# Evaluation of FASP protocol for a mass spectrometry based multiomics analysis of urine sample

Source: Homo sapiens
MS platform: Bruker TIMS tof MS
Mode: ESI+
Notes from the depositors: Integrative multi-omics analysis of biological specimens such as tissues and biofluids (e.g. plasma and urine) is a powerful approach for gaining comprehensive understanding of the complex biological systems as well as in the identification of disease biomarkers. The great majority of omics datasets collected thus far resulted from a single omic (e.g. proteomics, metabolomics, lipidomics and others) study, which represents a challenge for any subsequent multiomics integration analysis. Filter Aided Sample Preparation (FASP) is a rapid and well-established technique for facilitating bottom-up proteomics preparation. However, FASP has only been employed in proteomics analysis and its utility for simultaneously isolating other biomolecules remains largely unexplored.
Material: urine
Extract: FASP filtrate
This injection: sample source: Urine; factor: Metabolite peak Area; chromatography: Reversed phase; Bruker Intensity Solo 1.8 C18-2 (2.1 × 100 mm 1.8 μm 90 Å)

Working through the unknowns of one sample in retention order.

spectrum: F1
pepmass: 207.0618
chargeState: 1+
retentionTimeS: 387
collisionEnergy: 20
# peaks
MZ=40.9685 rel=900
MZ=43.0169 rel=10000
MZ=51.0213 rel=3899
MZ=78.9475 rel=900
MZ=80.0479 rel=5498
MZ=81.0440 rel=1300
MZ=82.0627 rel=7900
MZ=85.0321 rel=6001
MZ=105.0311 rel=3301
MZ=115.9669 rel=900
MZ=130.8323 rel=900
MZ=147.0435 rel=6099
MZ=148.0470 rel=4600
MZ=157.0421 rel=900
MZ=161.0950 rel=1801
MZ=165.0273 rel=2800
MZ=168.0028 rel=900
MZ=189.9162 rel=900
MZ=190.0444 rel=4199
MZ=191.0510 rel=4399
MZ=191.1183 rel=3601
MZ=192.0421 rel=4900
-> Tentative composition C11H11O4+. This scan alone may not settle the call.

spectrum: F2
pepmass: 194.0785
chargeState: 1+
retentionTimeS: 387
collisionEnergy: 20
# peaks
MZ=41.0381 rel=2029 id=C3H5+
MZ=44.0486 rel=1510 id=C2H6N+
MZ=45.0322 rel=3066 id=C2H5O+
MZ=50.0144 rel=1038
MZ=53.0015 rel=2075 id=C3HO+
MZ=55.0177 rel=2170 id=C3H3O+
MZ=65.0381 rel=10000 id=C5H5+
MZ=68.0473 rel=2595 id=C4H6N+
MZ=68.0568 rel=2311
MZ=70.0637 rel=3066 id=C4H8N+
MZ=93.0565 rel=4434
MZ=109.0275 rel=1934 id=C6H5O2+ loss of C4H7NO
MZ=109.0606 rel=613
MZ=125.0568 rel=2546
MZ=133.0293 rel=1840 id=C8H5O2+ loss of C2H7NO
MZ=136.0375 rel=1038 id=C7H6NO2+ loss of C3H6O
MZ=139.1209 rel=2595
MZ=150.1274 rel=1887
MZ=153.0533 rel=1934 id=C8H9O3+ loss of C2H3N
MZ=158.9387 rel=424
MZ=172.8140 rel=424
MZ=179.0195 rel=1273
MZ=194.0768 rel=3962
-> Tentative composition C10H12NO3+. This scan alone may not settle the call.

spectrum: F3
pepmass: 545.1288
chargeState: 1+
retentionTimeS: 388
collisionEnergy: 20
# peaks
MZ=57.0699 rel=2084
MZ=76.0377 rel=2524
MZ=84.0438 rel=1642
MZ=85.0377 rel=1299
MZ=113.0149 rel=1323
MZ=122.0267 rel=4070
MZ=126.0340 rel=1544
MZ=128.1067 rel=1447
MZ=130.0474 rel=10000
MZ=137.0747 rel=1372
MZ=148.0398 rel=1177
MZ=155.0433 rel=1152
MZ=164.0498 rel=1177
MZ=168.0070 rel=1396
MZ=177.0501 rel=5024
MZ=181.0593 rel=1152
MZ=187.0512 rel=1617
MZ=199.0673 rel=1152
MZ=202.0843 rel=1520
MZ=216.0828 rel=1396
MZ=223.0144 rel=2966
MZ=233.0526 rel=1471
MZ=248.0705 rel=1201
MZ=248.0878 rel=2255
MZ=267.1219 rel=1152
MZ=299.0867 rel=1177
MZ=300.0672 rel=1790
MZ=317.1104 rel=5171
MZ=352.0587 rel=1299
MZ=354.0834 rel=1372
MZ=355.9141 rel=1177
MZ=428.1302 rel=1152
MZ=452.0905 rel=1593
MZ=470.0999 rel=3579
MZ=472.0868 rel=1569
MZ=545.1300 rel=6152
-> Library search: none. No confident formula. Losses from the precursor: C2H5NO2 to 470.0999. Low-mass fragments fit 85.0377 C3H5N2O+, 76.0377 C2H6NO2+, 57.0699 C4H9+.

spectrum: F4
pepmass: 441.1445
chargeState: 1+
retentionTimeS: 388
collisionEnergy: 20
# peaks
MZ=41.0379 rel=1274 id=C3H5+
MZ=43.0167 rel=976 id=C2H3O+
MZ=44.0492 rel=1593 id=C2H6N+
MZ=45.0332 rel=4182 id=C2H5O+
MZ=46.0643 rel=976 id=C2H8N+
MZ=49.0292 rel=1593 id=CH5O2+
MZ=56.0482 rel=2869 id=C3H6N+
MZ=57.0695 rel=3586 id=C4H9+
MZ=84.0431 rel=4104 id=C4H6NO+
MZ=93.0443 rel=1036 id=C5H5N2+
MZ=123.1134 rel=956
MZ=130.0473 rel=1952
MZ=136.0725 rel=3406
MZ=138.0631 rel=1036
MZ=141.0141 rel=1932
MZ=148.0726 rel=1116
MZ=165.0910 rel=1235 id=C10H13O2+
MZ=190.0844 rel=1215 id=C11H12NO2+
MZ=233.0888 rel=2529
MZ=247.1040 rel=1394
MZ=261.0825 rel=1674
MZ=265.0961 rel=1415 id=C16H13N2O2+
MZ=265.1149 rel=1892 id=C13H17N2O4+
MZ=266.0977 rel=1135
MZ=271.0583 rel=1514
MZ=287.0748 rel=1932 id=C12H15O8+
MZ=288.0676 rel=10000 id=C11H14NO8+
MZ=289.0746 rel=1016
MZ=299.1360 rel=996 id=C17H19N2O3+
MZ=306.0755 rel=1454 id=C18H12NO4+
MZ=315.1753 rel=1514
MZ=325.0987 rel=1454
MZ=405.1083 rel=1096
MZ=422.1321 rel=1434
MZ=423.1336 rel=1036 id=C19H23N2O9+ loss of H2O
MZ=441.1420 rel=1116
-> Tentative composition C19H25N2O10+. This scan alone may not settle the call.

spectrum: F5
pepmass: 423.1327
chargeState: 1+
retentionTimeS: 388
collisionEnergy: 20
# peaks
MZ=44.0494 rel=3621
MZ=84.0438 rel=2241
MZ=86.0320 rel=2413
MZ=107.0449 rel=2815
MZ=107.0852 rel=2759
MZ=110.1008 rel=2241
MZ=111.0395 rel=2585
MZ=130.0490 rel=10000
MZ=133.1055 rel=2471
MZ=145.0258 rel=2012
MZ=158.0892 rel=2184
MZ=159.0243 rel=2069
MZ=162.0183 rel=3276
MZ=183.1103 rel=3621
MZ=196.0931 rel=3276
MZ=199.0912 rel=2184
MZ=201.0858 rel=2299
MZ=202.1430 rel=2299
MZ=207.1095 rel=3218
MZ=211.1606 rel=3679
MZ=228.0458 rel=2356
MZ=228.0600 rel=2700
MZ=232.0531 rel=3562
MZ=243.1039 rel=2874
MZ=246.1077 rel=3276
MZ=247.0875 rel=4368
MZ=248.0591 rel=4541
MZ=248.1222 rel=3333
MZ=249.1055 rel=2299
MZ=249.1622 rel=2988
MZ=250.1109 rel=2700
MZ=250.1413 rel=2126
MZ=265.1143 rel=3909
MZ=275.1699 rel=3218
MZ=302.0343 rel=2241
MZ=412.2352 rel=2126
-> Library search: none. No confident formula. Low-mass fragments fit 44.0494 C2H6N+.

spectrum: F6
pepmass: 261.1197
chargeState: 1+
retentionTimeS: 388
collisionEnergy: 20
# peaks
MZ=41.0377 rel=923 id=C3H5+
MZ=44.0129 rel=1083 id=CH2NO+
MZ=44.0487 rel=2754 id=C2H6N+
MZ=46.0651 rel=812 id=C2H8N+
MZ=53.0371 rel=860 id=C4H5+
MZ=54.0324 rel=860 id=C3H4N+
MZ=55.0532 rel=669 id=C4H7+
MZ=56.0229 rel=685
MZ=56.0488 rel=1656 id=C3H6N+
MZ=58.0718 rel=1226
MZ=68.0484 rel=764 id=C4H6N+
MZ=69.0684 rel=1099 id=C5H9+
MZ=70.0273 rel=1003 id=C3H4NO+
MZ=70.0641 rel=10000 id=C4H8N+
MZ=70.0874 rel=923
MZ=71.0461 rel=1035
MZ=84.0793 rel=1163 id=C5H10N+
MZ=89.0374 rel=812 id=C7H5+
MZ=91.0515 rel=1417 id=C2H7N2O2+
MZ=93.0687 rel=653 id=C7H9+
MZ=98.0605 rel=812 id=C5H8NO+
MZ=105.0685 rel=1274 id=C8H9+
MZ=107.0464 rel=1641 id=C2H7N2O3+
MZ=116.0667 rel=1019
MZ=120.0781 rel=4443
MZ=130.9758 rel=764
MZ=133.0613 rel=1512 id=C4H9N2O3+
MZ=136.0730 rel=2437
MZ=152.0733 rel=621
MZ=154.0709 rel=1497
MZ=155.0787 rel=1736
MZ=156.0376 rel=812
MZ=159.0776 rel=988
MZ=160.0745 rel=812 id=C10H10NO+
MZ=226.1294 rel=701
MZ=261.1164 rel=2708
-> [M+H]+ of C14H16N2O3; a weak lead is cyclo(tyrosyl-prolyl), O=C1NC(Cc2ccc(O)cc2)C(=O)N2CCCC12 or something close to it. Class: Carboxylic acids and derivatives.
Structure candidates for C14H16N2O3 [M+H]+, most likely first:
cyclo(tyrosyl-prolyl), O=C1NC(Cc2ccc(O)cc2)C(=O)N2CCCC12, p=0.57
O=C1NC(Cc2ccccc2O)C(=O)N2CCCC12 (in silico), p=0.03
other, p=0.40

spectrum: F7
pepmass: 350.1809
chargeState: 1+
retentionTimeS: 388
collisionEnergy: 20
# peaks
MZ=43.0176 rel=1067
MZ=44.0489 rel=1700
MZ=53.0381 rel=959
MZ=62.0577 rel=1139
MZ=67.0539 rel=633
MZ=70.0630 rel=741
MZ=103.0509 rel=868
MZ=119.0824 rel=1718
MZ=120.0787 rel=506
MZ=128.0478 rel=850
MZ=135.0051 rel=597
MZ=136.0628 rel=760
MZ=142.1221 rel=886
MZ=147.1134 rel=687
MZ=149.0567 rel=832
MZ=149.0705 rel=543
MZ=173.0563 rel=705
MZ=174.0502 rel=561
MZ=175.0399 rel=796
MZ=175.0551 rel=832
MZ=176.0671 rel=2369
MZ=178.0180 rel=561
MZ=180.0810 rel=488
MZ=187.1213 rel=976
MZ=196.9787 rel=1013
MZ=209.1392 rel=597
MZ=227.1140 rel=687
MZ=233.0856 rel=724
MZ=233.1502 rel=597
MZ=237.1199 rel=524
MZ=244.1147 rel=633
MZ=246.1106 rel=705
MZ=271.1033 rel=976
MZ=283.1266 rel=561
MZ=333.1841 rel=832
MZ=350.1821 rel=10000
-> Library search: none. No confident formula. Low-mass fragments fit 70.0630 C4H8N+, 44.0489 C2H6N+, 43.0176 C2H3O+. Possible markers: 70.0630 (proline immonium).

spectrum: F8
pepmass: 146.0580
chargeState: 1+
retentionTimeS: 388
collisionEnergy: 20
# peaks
MZ=51.0155 rel=386
MZ=54.0444 rel=1716
MZ=63.0222 rel=1974 id=C5H3+ loss of C4H5NO
MZ=65.0374 rel=10000 id=C5H5+ loss of C4H3NO
MZ=91.0520 rel=1760 id=C7H7+ loss of C2HNO
MZ=106.9194 rel=386
MZ=117.0544 rel=2747
MZ=117.0684 rel=1288
MZ=118.0858 rel=3091
-> Tentative composition C9H8NO+.

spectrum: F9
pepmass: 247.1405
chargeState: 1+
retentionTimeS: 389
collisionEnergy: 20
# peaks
MZ=44.0492 rel=541 id=C2H6N+
MZ=60.0799 rel=10000 id=C3H10N+ protonated trimethylamine
MZ=61.0837 rel=312
MZ=91.0523 rel=327
MZ=115.0522 rel=700 id=C9H7+
MZ=117.0554 rel=563
MZ=117.0679 rel=287
MZ=118.0626 rel=2190 id=C8H8N+ from *c1c[nH]c2ccccc12
MZ=142.0622 rel=688
MZ=143.0698 rel=674
MZ=144.0778 rel=740
MZ=145.0813 rel=227
MZ=146.0577 rel=2896 id=C9H8NO+
MZ=147.0627 rel=282
MZ=170.0572 rel=404 id=C11H8NO+ loss of C3H11NO
MZ=188.0675 rel=3784 id=C11H10NO2+ from *C(Cc1c[nH]c2ccccc12)C(=O)O
MZ=189.0705 rel=360
-> Likely Hypaphorine, C[N+](C)(C)C(Cc1c[nH]c2ccccc12)C(=O)O (C14H19N2O2, [M]+).
Structure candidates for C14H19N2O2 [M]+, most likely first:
Hypaphorine, C[N+](C)(C)C(Cc1c[nH]c2ccccc12)C(=O)O, p=0.90
other, p=0.10

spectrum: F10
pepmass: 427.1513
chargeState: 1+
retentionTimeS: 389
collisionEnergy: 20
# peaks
MZ=84.0417 rel=306
MZ=130.0478 rel=377
MZ=132.0521 rel=264
MZ=136.0741 rel=529 id=C8H10NO+
MZ=150.0752 rel=10000
MZ=151.0804 rel=662
MZ=153.0506 rel=244
MZ=218.0771 rel=211
MZ=231.1104 rel=205
MZ=250.1033 rel=291
MZ=253.0677 rel=220
MZ=274.0890 rel=341
MZ=295.1110 rel=2156
MZ=296.1113 rel=428
-> Tentatively CC(O)C(NC(=O)N(C)c1ncnc2c1ncn2C1OC(CO)C(O)C1O)C(=O)O (C16H22N6O8, [M+H]+).
Structure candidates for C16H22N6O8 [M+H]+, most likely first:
CC(O)C(NC(=O)N(C)c1ncnc2c1ncn2C1OC(CO)C(O)C1O)C(=O)O, p=0.59
other, p=0.41

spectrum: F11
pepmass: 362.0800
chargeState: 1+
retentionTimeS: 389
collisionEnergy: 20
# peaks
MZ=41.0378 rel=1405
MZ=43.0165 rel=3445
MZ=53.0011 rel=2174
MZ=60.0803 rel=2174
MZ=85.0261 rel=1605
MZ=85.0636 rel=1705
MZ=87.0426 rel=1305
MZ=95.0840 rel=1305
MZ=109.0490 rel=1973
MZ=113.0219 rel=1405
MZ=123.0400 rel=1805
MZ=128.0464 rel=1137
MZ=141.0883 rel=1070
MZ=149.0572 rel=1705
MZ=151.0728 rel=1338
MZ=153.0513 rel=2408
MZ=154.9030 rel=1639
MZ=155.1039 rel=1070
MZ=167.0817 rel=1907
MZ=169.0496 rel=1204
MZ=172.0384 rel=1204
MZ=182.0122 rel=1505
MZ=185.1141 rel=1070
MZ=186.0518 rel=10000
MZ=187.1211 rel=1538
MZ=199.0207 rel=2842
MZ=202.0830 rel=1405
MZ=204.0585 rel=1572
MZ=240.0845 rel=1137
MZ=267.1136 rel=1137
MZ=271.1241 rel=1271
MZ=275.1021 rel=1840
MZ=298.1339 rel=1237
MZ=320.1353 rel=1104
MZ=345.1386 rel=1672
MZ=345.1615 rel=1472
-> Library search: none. No confident formula. Losses from the precursor: C6H8O6 to 186.0518. Low-mass fragments fit 87.0426 C4H7O2+, 60.0803 C3H10N+, 43.0165 C2H3O+, 41.0378 C3H5+.

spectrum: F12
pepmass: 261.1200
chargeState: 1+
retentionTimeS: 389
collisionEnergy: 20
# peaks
MZ=42.0410 rel=647
MZ=43.0179 rel=970 id=C2H3O+
MZ=44.0484 rel=1486 id=C2H6N+
MZ=46.0278 rel=912 id=CH4NO+
MZ=51.0220 rel=647 id=C4H3+
MZ=53.0009 rel=853 id=C3HO+
MZ=55.0159 rel=809 id=C3H3O+
MZ=55.0538 rel=868 id=C4H7+
MZ=67.0530 rel=956 id=C5H7+
MZ=70.0641 rel=10000 id=C4H8N+
MZ=71.0103 rel=721
MZ=79.0525 rel=735 id=C6H7+
MZ=98.0568 rel=779
MZ=103.0531 rel=1279 id=C8H7+
MZ=107.0478 rel=1530 id=C7H7O+
MZ=108.0431 rel=1044 id=C6H6NO+
MZ=108.0547 rel=735
MZ=110.0836 rel=809
MZ=115.0580 rel=1206
MZ=116.0675 rel=1177
MZ=117.0542 rel=1427 id=C5H9O3+
MZ=119.0695 rel=647 id=C5H11O3+
MZ=120.0779 rel=1486
MZ=125.0423 rel=794
MZ=127.0523 rel=956 id=C10H7+
MZ=130.0478 rel=868 id=C5H8NO3+
MZ=136.0737 rel=2705 id=C8H10NO+
MZ=138.0892 rel=662 id=C8H12NO+
MZ=144.0415 rel=721
MZ=148.0797 rel=676
MZ=153.0715 rel=735
MZ=171.0769 rel=1279 id=C7H11N2O3+ loss of C7H6
MZ=175.0565 rel=706
MZ=183.0524 rel=706 id=C11H7N2O+ loss of C3H10O2
MZ=207.0974 rel=897
MZ=261.1210 rel=2029 id=C14H17N2O3+ precursor
-> [M+H]+ of C14H16N2O3; a weak lead is cyclo(tyrosyl-prolyl), O=C1NC(Cc2ccc(O)cc2)C(=O)N2CCCC12 or something close to it.
Structure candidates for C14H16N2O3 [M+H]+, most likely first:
cyclo(tyrosyl-prolyl), O=C1NC(Cc2ccc(O)cc2)C(=O)N2CCCC12, p=0.34
other, p=0.66

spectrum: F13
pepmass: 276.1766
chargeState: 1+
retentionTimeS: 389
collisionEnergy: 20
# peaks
MZ=40.0281 rel=1072
MZ=41.0377 rel=4114 id=C3H5+
MZ=41.0457 rel=1116
MZ=43.0175 rel=1116 id=C2H3O+
MZ=43.0536 rel=1050 id=C3H7+
MZ=44.0483 rel=963 id=C2H6N+
MZ=49.0278 rel=1050 id=CH5O2+
MZ=55.0530 rel=3677 id=C4H7+
MZ=57.0325 rel=1094 id=C3H5O+
MZ=58.0643 rel=2123 id=C3H8N+
MZ=60.0805 rel=5996 id=C3H10N+
MZ=69.0331 rel=1204 id=C4H5O+
MZ=83.0836 rel=1006 id=C6H11+
MZ=84.0434 rel=5098 id=C4H6NO+
MZ=85.0268 rel=10000 id=C4H5O2+
MZ=86.0307 rel=1138
MZ=87.0306 rel=1050
MZ=99.0433 rel=1138 id=C5H7O2+
MZ=111.0783 rel=1947 id=C7H11O+
MZ=129.0622 rel=1116
MZ=130.0446 rel=1510
MZ=143.9678 rel=1160
MZ=144.1000 rel=1182 id=C7H14NO2+
MZ=147.0748 rel=2954
MZ=149.0623 rel=1028
MZ=163.0747 rel=1116 id=C10H11O2+
MZ=169.0493 rel=1248
MZ=186.0851 rel=1226
MZ=190.0828 rel=1292
MZ=194.1171 rel=1116 id=C11H16NO2+ loss of C2H10O3
MZ=196.0714 rel=1422
MZ=217.1031 rel=1006
MZ=231.1103 rel=1444
MZ=250.9592 rel=1204
MZ=257.0964 rel=1072
MZ=276.1779 rel=4092 id=C13H26NO5+ precursor
-> Ion C13H26NO5+, likely [M+H]+ of C13H25NO5; structure open. This scan alone may not settle the call.

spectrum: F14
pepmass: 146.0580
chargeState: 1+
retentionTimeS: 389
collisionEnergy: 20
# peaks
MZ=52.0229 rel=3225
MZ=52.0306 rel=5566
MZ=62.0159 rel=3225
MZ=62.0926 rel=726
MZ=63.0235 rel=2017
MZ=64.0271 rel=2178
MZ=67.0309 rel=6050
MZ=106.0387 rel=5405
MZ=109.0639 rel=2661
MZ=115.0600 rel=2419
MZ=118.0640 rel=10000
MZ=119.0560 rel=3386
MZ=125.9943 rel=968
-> Ion formula C9H8NO+; adduct and structure open. This scan alone may not settle the call. Much of the strong signal is not assigned to this ion.

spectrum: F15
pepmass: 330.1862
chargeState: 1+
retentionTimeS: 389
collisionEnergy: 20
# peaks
MZ=43.0176 rel=723 id=C2H3O+
MZ=44.0525 rel=242
MZ=45.0332 rel=720 id=C2H5O+
MZ=57.0338 rel=299 id=C3H5O+
MZ=58.0701 rel=215
MZ=60.0797 rel=4202 id=C3H10N+
MZ=67.0530 rel=188 id=C5H7+
MZ=79.0530 rel=249 id=C6H7+
MZ=85.0277 rel=1688 id=C4H5O2+
MZ=95.0825 rel=219
MZ=99.0419 rel=188 id=C5H7O2+
MZ=105.0677 rel=457 id=C8H9+
MZ=109.0622 rel=262
MZ=113.0709 rel=242
MZ=123.0784 rel=3303 id=C8H11O+
MZ=130.0626 rel=172
MZ=133.0632 rel=454 id=C9H9O+
MZ=138.0889 rel=400 id=C8H12NO+
MZ=147.0777 rel=229
MZ=151.0736 rel=2661 id=C9H11O2+
MZ=152.0764 rel=269
MZ=153.0090 rel=185
MZ=153.0528 rel=488 id=C8H9O3+
MZ=154.0850 rel=303 id=C8H12NO2+
MZ=156.1017 rel=195 id=C8H14NO2+
MZ=165.0878 rel=172
MZ=168.0988 rel=195
MZ=169.0837 rel=962 id=C9H13O3+
MZ=185.0787 rel=178 id=C9H13O4+
MZ=210.0725 rel=192
MZ=225.1087 rel=1016 id=C12H17O4+
MZ=226.0540 rel=199
MZ=253.1033 rel=2163 id=C13H17O5+ loss of C3H11NO
MZ=295.1049 rel=222
MZ=314.1165 rel=330
MZ=330.1871 rel=10000 id=C16H28NO6+ precursor
-> Ion C16H28NO6+, likely [M+H]+ of C16H27NO6; structure open.

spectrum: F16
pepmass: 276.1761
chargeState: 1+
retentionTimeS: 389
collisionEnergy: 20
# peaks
MZ=43.0180 rel=1550 id=C2H3O+
MZ=43.0288 rel=867
MZ=43.0538 rel=1052 id=C3H7+
MZ=44.0488 rel=2712 id=C2H6N+
MZ=45.0324 rel=1125 id=C2H5O+
MZ=55.0248 rel=1162
MZ=55.0533 rel=5127 id=C4H7+
MZ=56.0480 rel=1384 id=C3H6N+
MZ=57.0328 rel=1901 id=C3H5O+
MZ=57.0685 rel=2527 id=C4H9+
MZ=58.0647 rel=2380 id=C3H8N+
MZ=60.0798 rel=6919 id=C3H10N+
MZ=61.0809 rel=1107
MZ=67.0518 rel=959
MZ=79.0519 rel=1587
MZ=83.0814 rel=1199
MZ=85.0276 rel=10000 id=C4H5O2+
MZ=86.0973 rel=978 id=C5H12N+
MZ=93.0666 rel=1882
MZ=103.0356 rel=996
MZ=107.0477 rel=1587 id=C7H7O+
MZ=111.0777 rel=2417
MZ=121.0813 rel=1070
MZ=128.1036 rel=941
MZ=130.0467 rel=3616
MZ=134.0957 rel=1181 id=C9H12N+
MZ=135.0784 rel=1901 id=C9H11O+
MZ=144.0999 rel=1956 id=C7H14NO2+
MZ=147.0729 rel=2067
MZ=148.0766 rel=996
MZ=163.0737 rel=2435 id=C10H11O2+
MZ=176.9770 rel=996
MZ=181.0822 rel=2805
MZ=218.1045 rel=1125
MZ=231.1100 rel=1531
MZ=276.1776 rel=5684 id=C13H26NO5+ precursor
-> Ion C13H26NO5+, likely [M+H]+ of C13H25NO5; structure open. This scan alone may not settle the call.
